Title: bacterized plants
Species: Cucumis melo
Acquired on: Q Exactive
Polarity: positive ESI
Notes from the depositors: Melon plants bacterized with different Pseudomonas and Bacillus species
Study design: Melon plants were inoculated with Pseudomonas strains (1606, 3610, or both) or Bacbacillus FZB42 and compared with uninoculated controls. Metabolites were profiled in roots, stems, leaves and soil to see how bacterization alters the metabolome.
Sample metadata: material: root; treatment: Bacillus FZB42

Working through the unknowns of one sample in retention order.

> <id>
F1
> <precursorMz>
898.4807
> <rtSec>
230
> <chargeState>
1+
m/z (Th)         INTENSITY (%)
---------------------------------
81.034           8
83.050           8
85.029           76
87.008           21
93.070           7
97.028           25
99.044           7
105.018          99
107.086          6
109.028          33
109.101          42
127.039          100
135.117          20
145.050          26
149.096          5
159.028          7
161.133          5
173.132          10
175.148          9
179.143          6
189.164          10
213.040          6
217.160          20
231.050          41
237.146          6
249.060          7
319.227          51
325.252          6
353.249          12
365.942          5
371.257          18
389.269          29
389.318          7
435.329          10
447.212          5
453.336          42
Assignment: Ion C45H72NO17+, likely [M+NH4]+ of C45H68O17; structure open.
Annotated peaks: 81.034 = C5H5O+ | 83.050 = C5H7O+ | 85.029 = C4H5O2+ | 87.008 = C3H3O3+ | 93.070 = C7H9+ | 97.028 = C5H5O2+ | 99.044 = C5H7O2+ | 105.018 = C3H5O4+ | 107.086 = C8H11+ | 109.028 = C6H5O2+ | 109.101 = C8H13+ | 127.039 = C6H7O3+ | 135.117 = C10H15+ | 145.050 = C6H9O4+ | 149.096 = C10H13O+ | 159.028 = C6H7O5+ | 161.133 = C12H17+ | 173.132 = C13H17+ | 175.148 = C13H19+ | 179.143 = C12H19O+ | 189.164 = C14H21+ | 213.040 = C9H9O6+ | 217.160 = C15H21O+ | 231.050 = C9H11O7+ | 249.060 = C9H13O8+ | 319.227 = C20H31O3+ | 325.252 = C23H33O+ | 353.249 = C24H33O2+ | 371.257 = C24H35O3+ | 389.269 = C24H37O4+ | 447.212 = C35H27+ | 453.336 = C30H45O3+

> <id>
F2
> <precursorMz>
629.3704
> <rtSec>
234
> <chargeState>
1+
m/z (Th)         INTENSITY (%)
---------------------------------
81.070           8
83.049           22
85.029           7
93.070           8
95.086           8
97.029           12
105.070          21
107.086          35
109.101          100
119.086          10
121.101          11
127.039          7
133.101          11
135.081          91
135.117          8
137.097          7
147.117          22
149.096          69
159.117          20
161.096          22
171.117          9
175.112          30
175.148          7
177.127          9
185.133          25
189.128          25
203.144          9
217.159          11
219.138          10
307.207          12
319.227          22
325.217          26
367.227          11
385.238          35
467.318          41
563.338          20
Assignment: Ion formula probably C36H53O9+.
Annotated peaks: 81.070 = C6H9+ | 83.049 = C5H7O+ | 85.029 = C4H5O2+ | 93.070 = C7H9+ | 95.086 = C7H11+ | 97.029 = C5H5O2+ | 105.070 = C8H9+ | 107.086 = C8H11+ | 109.101 = C8H13+ | 119.086 = C9H11+ | 121.101 = C9H13+ | 127.039 = C6H7O3+ | 133.101 = C10H13+ | 135.081 = C9H11O+ | 135.117 = C10H15+ | 137.097 = C9H13O+ | 147.117 = C11H15+ | 149.096 = C10H13O+ | 159.117 = C12H15+ | 161.096 = C11H13O+ | 171.117 = C13H15+ | 175.112 = C12H15O+ | 175.148 = C13H19+ | 177.127 = C12H17O+ | 185.133 = C14H17+ | 189.128 = C13H17O+ | 203.144 = C14H19O+ | 217.159 = C15H21O+ | 219.138 = C14H19O2+ | 307.207 = C22H27O+ | 319.227 = C20H31O3+ | 325.217 = C22H29O2+ | 367.227 = C24H31O3+ | 385.238 = C24H33O4+ | 467.318 = C30H43O4+ | 563.338 = C35H47O6+ (CH6O3 lost)

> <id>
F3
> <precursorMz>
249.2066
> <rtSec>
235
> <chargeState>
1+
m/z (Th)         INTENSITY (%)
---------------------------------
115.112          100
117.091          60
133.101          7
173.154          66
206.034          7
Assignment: Ion C13H29O4+, likely [M+H]+ of C13H28O4; structure open. Likely class: Organooxygen compounds.
Annotated peaks: 115.112 = C7H15O+ | 117.091 = C6H13O2+ | 133.101 = C10H13+ | 173.154 = C10H21O2+ (C3H8O2 lost)
Ranked candidates for C13H28O4 [M+H]+: 0.38 Tri(propylene glycol) butyl ether, CCCCOCC(C)OCC(C)OCC(C)O | 0.08 1-[1-(2-butoxypropoxy)propan-2-yloxy]propan-2-ol, CCCCOC(C)COCC(C)OCC(C)O | 0.07 2-[3-(2-butoxypropoxy)propoxy]propan-1-ol, CCCCOC(C)COCCCOC(C)CO | 0.03 2-[2-(2-butoxypropoxy)propoxy]propan-1-ol, CCCCOC(C)COC(C)COC(C)CO | 0.44 not listed

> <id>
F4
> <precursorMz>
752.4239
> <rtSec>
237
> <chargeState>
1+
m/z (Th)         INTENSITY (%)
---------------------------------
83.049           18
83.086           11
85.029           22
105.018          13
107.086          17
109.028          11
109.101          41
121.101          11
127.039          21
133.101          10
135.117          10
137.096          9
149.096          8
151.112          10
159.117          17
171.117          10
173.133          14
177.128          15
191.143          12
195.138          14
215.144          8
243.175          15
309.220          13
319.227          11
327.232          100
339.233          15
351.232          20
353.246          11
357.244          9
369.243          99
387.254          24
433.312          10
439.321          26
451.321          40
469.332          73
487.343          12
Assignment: Ion C39H62NO13+, likely [M+NH4]+ of C39H58O13; structure open. A better scan would help confirm this.
Annotated peaks: 83.049 = C5H7O+ | 83.086 = C6H11+ | 85.029 = C4H5O2+ | 105.018 = C3H5O4+ | 107.086 = C8H11+ | 109.028 = C6H5O2+ | 109.101 = C8H13+ | 121.101 = C9H13+ | 127.039 = C6H7O3+ | 133.101 = C10H13+ | 135.117 = C10H15+ | 137.096 = C9H13O+ | 149.096 = C10H13O+ | 151.112 = C10H15O+ | 159.117 = C12H15+ | 171.117 = C13H15+ | 173.133 = C13H17+ | 177.128 = C12H17O+ | 191.143 = C13H19O+ | 195.138 = C12H19O2+ | 215.144 = C15H19O+ | 243.175 = C17H23O+ | 319.227 = C20H31O3+ | 327.232 = C22H31O2+ | 339.233 = C23H31O2+ | 351.232 = C24H31O2+ | 353.246 = C24H33O2+ | 357.244 = C23H33O3+ | 369.243 = C24H33O3+ | 387.254 = C24H35O4+ | 433.312 = C30H41O2+ | 439.321 = C29H43O3+ | 451.321 = C30H43O3+ | 469.332 = C30H45O4+ | 487.343 = C30H47O5+

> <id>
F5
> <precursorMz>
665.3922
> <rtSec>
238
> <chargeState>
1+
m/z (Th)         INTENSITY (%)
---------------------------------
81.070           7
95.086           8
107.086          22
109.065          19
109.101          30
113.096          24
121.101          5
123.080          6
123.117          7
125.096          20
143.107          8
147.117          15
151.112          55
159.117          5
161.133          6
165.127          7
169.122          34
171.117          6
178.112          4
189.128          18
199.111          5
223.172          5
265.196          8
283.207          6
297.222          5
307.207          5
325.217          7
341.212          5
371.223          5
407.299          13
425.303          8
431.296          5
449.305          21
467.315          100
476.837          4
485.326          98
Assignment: [M+H]+ of C36H56O11; a weak lead is C=C(C)CCC(=O)C(C)(O)C1C(O)CC2(C)C3CC=C4C(CC(O)C(OC5OC(CO)C(O)C(O)C5O)C4(C)C)C3(C)C(=O)CC12C or something close to it. Likely class: Steroids and steroid derivatives.
Annotated peaks: 81.070 = C6H9+ | 95.086 = C7H11+ | 107.086 = C8H11+ | 109.065 = C7H9O+ | 109.101 = C8H13+ | 113.096 = C7H13O+ | 121.101 = C9H13+ | 123.080 = C8H11O+ | 123.117 = C9H15+ | 125.096 = C8H13O+ | 143.107 = C8H15O2+ | 147.117 = C11H15+ | 151.112 = C10H15O+ | 159.117 = C12H15+ | 161.133 = C12H17+ | 165.127 = C11H17O+ | 169.122 = C10H17O2+ | 171.117 = C13H15+ | 189.128 = C13H17O+ | 199.111 = C14H15O+ | 265.196 = C20H25+ | 283.207 = C20H27O+ | 297.222 = C21H29O+ | 307.207 = C22H27O+ | 325.217 = C22H29O2+ | 341.212 = C22H29O3+ | 371.223 = C23H31O4+ | 467.315 = C30H43O4+ | 485.326 = C30H45O5+

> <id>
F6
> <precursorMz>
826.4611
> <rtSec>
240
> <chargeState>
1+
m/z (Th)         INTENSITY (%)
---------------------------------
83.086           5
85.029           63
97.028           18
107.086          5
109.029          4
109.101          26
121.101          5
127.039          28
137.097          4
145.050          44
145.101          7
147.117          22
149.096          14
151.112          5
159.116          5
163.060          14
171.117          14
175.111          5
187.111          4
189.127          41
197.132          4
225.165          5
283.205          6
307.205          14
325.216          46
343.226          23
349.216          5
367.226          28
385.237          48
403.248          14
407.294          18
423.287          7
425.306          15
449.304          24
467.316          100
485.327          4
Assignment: Ion C42H68NO15+, likely [M+NH4]+ of C42H64O15; structure open. Likely class: Steroids and steroid derivatives.
Annotated peaks: 83.086 = C6H11+ | 85.029 = C4H5O2+ | 97.028 = C5H5O2+ | 107.086 = C8H11+ | 109.029 = C6H5O2+ | 109.101 = C8H13+ | 121.101 = C9H13+ | 127.039 = C6H7O3+ | 137.097 = C9H13O+ | 145.050 = C6H9O4+ | 145.101 = C11H13+ | 147.117 = C11H15+ | 149.096 = C10H13O+ | 151.112 = C10H15O+ | 159.116 = C12H15+ | 163.060 = C6H11O5+ | 171.117 = C13H15+ | 175.111 = C12H15O+ | 189.127 = C13H17O+ | 225.165 = C17H21+ | 283.205 = C20H27O+ | 307.205 = C22H27O+ | 325.216 = C22H29O2+ | 343.226 = C22H31O3+ | 349.216 = C24H29O2+ | 367.226 = C24H31O3+ | 385.237 = C24H33O4+ | 403.248 = C24H35O5+ | 407.294 = C28H39O2+ | 425.306 = C28H41O3+ | 449.304 = C30H41O3+ | 467.316 = C30H43O4+ | 485.327 = C30H45O5+

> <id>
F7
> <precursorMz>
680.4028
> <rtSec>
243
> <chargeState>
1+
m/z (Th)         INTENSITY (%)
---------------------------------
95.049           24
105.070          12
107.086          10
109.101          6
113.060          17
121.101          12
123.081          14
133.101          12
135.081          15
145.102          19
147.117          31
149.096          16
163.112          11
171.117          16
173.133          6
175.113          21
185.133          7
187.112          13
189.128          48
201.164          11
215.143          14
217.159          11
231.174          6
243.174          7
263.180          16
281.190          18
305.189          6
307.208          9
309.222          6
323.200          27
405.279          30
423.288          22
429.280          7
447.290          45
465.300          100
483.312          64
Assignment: Ion C36H58NO11+, likely [M+NH4]+ of C36H54O11; structure open.
Annotated peaks: 95.049 = C6H7O+ | 105.070 = C8H9+ | 107.086 = C8H11+ | 109.101 = C8H13+ | 113.060 = C6H9O2+ | 121.101 = C9H13+ | 123.081 = C8H11O+ | 133.101 = C10H13+ | 135.081 = C9H11O+ | 145.102 = C11H13+ | 147.117 = C11H15+ | 149.096 = C10H13O+ | 163.112 = C11H15O+ | 171.117 = C13H15+ | 173.133 = C13H17+ | 185.133 = C14H17+ | 187.112 = C13H15O+ | 189.128 = C13H17O+ | 201.164 = C15H21+ | 215.143 = C15H19O+ | 217.159 = C15H21O+ | 231.174 = C16H23O+ | 243.174 = C17H23O+ | 263.180 = C20H23+ | 281.190 = C20H25O+ | 305.189 = C22H25O+ | 309.222 = C22H29O+ | 323.200 = C22H27O2+ | 483.312 = C30H43O5+

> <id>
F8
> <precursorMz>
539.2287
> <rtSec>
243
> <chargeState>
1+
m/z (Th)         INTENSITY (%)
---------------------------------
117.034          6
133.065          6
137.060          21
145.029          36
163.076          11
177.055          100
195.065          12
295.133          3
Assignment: Likely Hanultarin, COc1cc(C=CC(=O)OCC(Cc2ccc(O)c(OC)c2)C(CO)Cc2ccc(O)c(OC)c2)ccc1O (C30H34O9, [M+H]+). Likely class: Dibenzylbutane lignans.
Annotated peaks: 117.034 = C8H5O+ | 133.065 = C9H9O+ | 137.060 = C8H9O2+ (piece *Cc1ccc(O)c(OC)c1) | 145.029 = C9H5O2+ | 163.076 = C10H11O2+ | 177.055 = C10H9O3+ feruloyl acylium | 195.065 = C10H11O4+ (piece *OC(=O)C=Cc1ccc(O)c(OC)c1)
Ranked candidates for C30H34O9 [M+H]+: 0.75 Hanultarin, COc1cc(C=CC(=O)OCC(Cc2ccc(O)c(OC)c2)C(CO)Cc2ccc(O)c(OC)c2)ccc1O | 0.25 not listed
